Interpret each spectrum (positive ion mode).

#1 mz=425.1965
strong (>30%): 79.021 231.101 [C14H15O3+] 273.184 [C18H25O2+] 301.181 [C19H25O3+]
medium (5-30%): 109.099 145.066 [C10H9O+] 175.073 177.090 [C11H13O2+] 189.053 [C11H9O3+] 191.102 199.076 [C13H11O2+] 203.115 215.102 217.120 [C14H17O2+] 219.102 [C13H15O3+] 231.139 [C15H19O2+] 232.108 241.121 [C16H17O2+] 245.119 [C15H17O3+] 257.154 [C17H21O2+] 259.131 [C16H19O3+] 283.170 [C19H23O2+] 302.181 303.163 307.184
weak (<5%): 149.054 149.101 150.071 202.095 213.087 213.128 [C15H17O+] 220.105 274.192 275.160 283.145 284.161
Which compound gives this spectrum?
Ion C25H29O6+, likely [M+H]+ of C25H28O6; structure open. This scan alone may not settle the call. (p = 0.73). It comes off at 182 s.
Ranked candidates for C25H28O6 [M+H]+: CC(C)=CCc1c(O)c(CC=C(C)CO)c(O)c2c1OC(c1ccc(O)cc1)CC2=O (in silico): 0.05; CC(C)=CCc1c(O)c2c(c3c1OC(C(C)(C)O)C3)OC(c1ccc(O)cc1)CC2=O: 0.04; Lupiniol A1, C=C(C)C(O)Cc1c(O)c(CC=C(C)C)c2c(c1O)C(=O)CC(c1ccc(O)cc1)O2: 0.04; Monotesone B, CC(C)=CCc1c(O)c(CC=C(C)C)c2c(c1O)C(=O)CC(c1cc(O)cc(O)c1)O2: 0.03; not listed: 0.84

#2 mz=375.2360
strong (>30%): 95.086 [C7H11+] 109.101 [C8H13+] 121.100 [C9H13+] 177.163 [C13H21+]
medium (5-30%): 79.051 81.069 [C6H9+] 83.085 [C6H11+] 85.024 91.053 [C7H7+] 93.068 [C7H9+] 99.076 107.087 [C8H11+] 123.116 [C9H15+] 135.116 [C10H15+] 137.133 [C10H17+] 139.113 [C9H15O+] 153.131 165.162 178.166 183.176 [C12H23O+] 195.175 [C13H23O+] 213.187 [C13H25O2+]
weak (<5%): 97.094 98.072 106.070 108.089 109.001 113.096 [C7H13O+] 119.084 [C9H11+] 125.096 136.120 149.126 151.148 154.137 254.178 265.057
Annotation?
[M+H]+ of C19H34O7; a weak lead is Tsangane L 3-glucoside, CC1=C(CCC(C)O)C(C)(C)CC(OC2OC(CO)C(O)C(O)C2O)C1 or something close to it. (p = 0.61). It comes off at 150 s.
Ranked candidates for C19H34O7 [M+H]+: Tsangane L 3-glucoside, CC1=C(CCC(C)O)C(C)(C)CC(OC2OC(CO)C(O)C(O)C2O)C1: 0.32; CC1=C(CCC(C)OC2OC(CO)C(O)C(O)C2O)C(C)(C)CC(O)C1: 0.12; not listed: 0.56

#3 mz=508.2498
strong (>30%): 341.175 [C21H25O4+]
medium (5-30%): 115.039 [C5H7O3+] 199.071 209.090 211.077 [C14H11O2+] 221.105 230.734 235.073 [C16H11O2+] 239.067 242.056 253.087 [C16H13O3+] 256.079 257.080 [C15H13O4+] 259.100 266.133 267.102 [C17H15O3+] 271.095 [C16H15O4+] 272.096 281.151 [C19H21O2+] 285.111 [C17H17O4+] 309.147 342.179 359.185 [C21H27O5+]
weak (<5%): 73.030 104.077 153.055 [C8H9O3+] 207.078 225.093 [C15H13O2+] 227.075 [C7H15O8+] 240.108 [C8H18NO7+] 273.109 [C16H17O4+] 277.126 [C12H21O7+] 310.145 342.141 383.177 437.206
Which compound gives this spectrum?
Best ion formula, uncertain: C26H38NO9+. (p = 0.59). It comes off at 166 s.

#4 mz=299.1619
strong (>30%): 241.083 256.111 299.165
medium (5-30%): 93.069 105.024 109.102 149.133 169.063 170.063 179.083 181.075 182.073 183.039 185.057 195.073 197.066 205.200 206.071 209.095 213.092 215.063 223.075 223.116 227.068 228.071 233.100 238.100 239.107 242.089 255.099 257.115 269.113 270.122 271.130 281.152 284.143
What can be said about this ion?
Best ion formula, uncertain: C19H23O3+. It comes off at 225 s.

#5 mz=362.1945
strong (>30%): 155.087 [C12H11+] 175.074 [C11H11O2+] 183.078 185.061 [C12H9O2+] 203.068 [C12H11O3+] 225.126 [C16H17O+] 231.103 [C14H15O3+] 231.136 [C15H19O2+] 283.171 [C19H23O2+ loss of CH5NO3] 301.176
medium (5-30%): 142.066 157.064 [C11H9O+] 161.060 [C10H9O2+] 173.058 [C11H9O2+] 181.065 [C13H9O+] 184.083 189.056 [C11H9O3+] 189.095 197.098 [C14H13O+] 200.081 201.088 203.108 [C13H15O2+] 213.091 [C14H13O2+] 213.125 [C15H17O+] 223.111 226.098 227.107 [C15H15O2+] 229.123 [C15H17O2+] 241.098 241.126 243.135 245.122 259.139 265.156 [C19H21O+ loss of CH7NO4] 273.182 [C18H25O2+ loss of C2H3NO3] 345.167 [C20H25O5+ loss of NH3]
Which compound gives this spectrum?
Best ion formula, uncertain: C20H28NO5+. (p = 0.81). It comes off at 196 s.

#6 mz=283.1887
strong (>30%): 79.057 91.053 [C7H7+] 95.085 [C7H11+] 105.044 107.084 [C8H11+] 117.069 [C9H9+] 119.084 [C9H11+] 145.102 [C11H13+] 187.149 [C14H19+ loss of C2H8O4]
medium (5-30%): 71.049 [C4H7O+] 77.038 [C6H5+] 81.065 83.047 92.057 93.072 [C7H9+] 95.052 103.053 [C8H7+] 105.069 [C8H9+] 109.098 125.093 131.082 133.102 [C10H13+] 143.069 [C7H11O3+] 144.092 147.078 149.100 159.112 161.133 [C12H17+] 162.970 165.089 [C10H13O2+] 185.132 [C14H17+ loss of C2H10O4] 187.106 201.164 [C15H21+ loss of CH6O4] 229.158 [C16H21O+ loss of 3 H2O] 248.172 265.192
Identity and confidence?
Best ion formula, uncertain: C16H27O4+. (p = 0.57). It comes off at 176 s.

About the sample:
Mass spectrometer: Maxis II HD Bruker q-TOF
Run type: standard
Material: (7E,9E)-11-oxododeca-7,9-dienoic acid
Title: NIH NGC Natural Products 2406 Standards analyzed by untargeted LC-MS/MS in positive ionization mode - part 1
Keywords: Natural Products, NIH, Standards, Spectral libraries, Pure compounds
Accession: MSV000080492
